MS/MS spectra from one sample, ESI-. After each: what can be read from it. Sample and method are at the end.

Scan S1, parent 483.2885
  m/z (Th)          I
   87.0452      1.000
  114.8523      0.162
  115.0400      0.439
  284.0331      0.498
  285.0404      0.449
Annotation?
Low-mass fragments fit 115.0400 C5H7O3-, 87.0452 C4H7O2-. Formula: undetermined. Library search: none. Collision energy 27.5.

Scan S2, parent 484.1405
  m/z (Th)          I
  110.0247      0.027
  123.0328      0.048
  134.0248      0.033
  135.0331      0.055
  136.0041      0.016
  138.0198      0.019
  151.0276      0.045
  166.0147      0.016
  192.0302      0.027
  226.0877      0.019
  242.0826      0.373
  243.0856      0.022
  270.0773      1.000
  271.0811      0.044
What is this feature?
Formula candidates: C20H26N3O9S-, score 0.08. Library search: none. Collision energy 27.5.

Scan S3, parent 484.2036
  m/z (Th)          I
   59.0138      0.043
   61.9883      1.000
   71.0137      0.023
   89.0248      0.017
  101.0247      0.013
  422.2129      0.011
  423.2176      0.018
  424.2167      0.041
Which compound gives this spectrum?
Formula candidates: C23H36NO6P2-, score 0.19. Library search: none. Collision energy 27.5.

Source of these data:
Organism listed for the study: Scutellaria barbata
MS platform: Q Exactive
Data set: Reference metabolome of Scutellaria barbata, several tissues, redundant spectra removed
